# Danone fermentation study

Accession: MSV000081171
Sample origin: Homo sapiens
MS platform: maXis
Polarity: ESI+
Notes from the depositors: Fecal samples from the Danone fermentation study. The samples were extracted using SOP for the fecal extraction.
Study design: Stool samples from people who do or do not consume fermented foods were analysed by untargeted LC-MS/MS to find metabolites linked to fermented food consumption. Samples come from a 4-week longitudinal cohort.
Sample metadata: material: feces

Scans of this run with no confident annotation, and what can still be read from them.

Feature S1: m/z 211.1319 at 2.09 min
strong (>30%): 149.0594 [C9H9O2+] 105.0320
medium (5-30%): 211.1345 [C12H19O3+ (precursor)] 193.1248 99.0441 [C5H7O2+] 149.0287 150.0597 169.1232 162.0383 179.0468 95.0775 163.0348
weak (<5%): 176.1157 191.0342 193.0517 151.1100 153.0782 178.1104 179.0690 84.0824 93.0660 178.0624 200.0708 143.9996 164.0388 195.1033 83.0224 175.0910 175.1143 144.9692
What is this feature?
Ion C12H19O3+, likely [M+H]+ of C12H18O3; structure open. A better scan would help confirm this.
Candidates for C12H18O3 [M+H]+, with the chance of each: CC(=O)C=CC1C2(C)CC(O)CC1(C)O2 (0.10); not listed (0.90)

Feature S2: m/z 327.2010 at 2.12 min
strong (>30%): 327.1996 [C14H31O8+ (precursor)] 89.0588 [C4H9O2+] 133.0853 [C6H13O3+]
medium (5-30%): 177.1118 [C8H17O4+] 221.1397 134.0873 283.1768 149.0603 [C9H9O2+] 283.0898
weak (<5%): 195.1205 178.1177 222.1448 215.0376 149.0952 [C10H13O+] 224.1146 325.1976 263.0221 239.0488 325.1160 98.9823 82.0634 127.0219 304.0833 267.1212 272.1167 151.0353 199.0740 296.0929 138.0746 217.0843 275.0448 90.0630 239.1479 99.0432 107.0692 135.0886
Annotation?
Likely heptaethylene glycol, OCCOCCOCCOCCOCCOCCOCCO (C14H30O8, [M+H]+). A better scan would help confirm this.
Candidates for C14H30O8 [M+H]+, with the chance of each: heptaethylene glycol, OCCOCCOCCOCCOCCOCCOCCO (0.72); not listed (0.28)

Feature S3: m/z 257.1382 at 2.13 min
strong (>30%): 137.0589 [C8H9O2+]
medium (5-30%): 257.1375 [C13H21O5+ (precursor)] 165.0955 237.0634 134.0247 243.1487 184.0960 234.1428 95.0499 [C6H7O+] 97.0638 [C6H9O+] 118.9221 183.1001 237.1075 195.0980 196.0822 239.0901 137.1152 226.0692 240.8999 214.0329 185.0797 [C9H13O4+] 209.1187 223.0990 237.9749 166.0950 241.1055 138.0640 151.0733 221.1090 232.9213 237.1280 239.1535 170.0944 222.0982 105.0647 166.0727
What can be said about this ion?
Best ion formula, uncertain: C13H21O5+.
Candidates for C13H20O5 [M+H]+, with the chance of each: 2-[4-(3-Hydroxypropyl)-2-methoxyphenoxy]-1,3-propanediol, COc1cc(CCCO)ccc1OC(CO)CO (0.05); diethyl 2-(oxiran-2-ylmethyl)-2-prop-2-enylpropanedioate, C=CCC(CC1CO1)(C(=O)OCC)C(=O)OCC (in silico) (0.05); diethyl 2-(2-oxocyclohexyl)propanedioate, CCOC(=O)C(C(=O)OCC)C1CCCCC1=O (0.03); not listed (0.87)
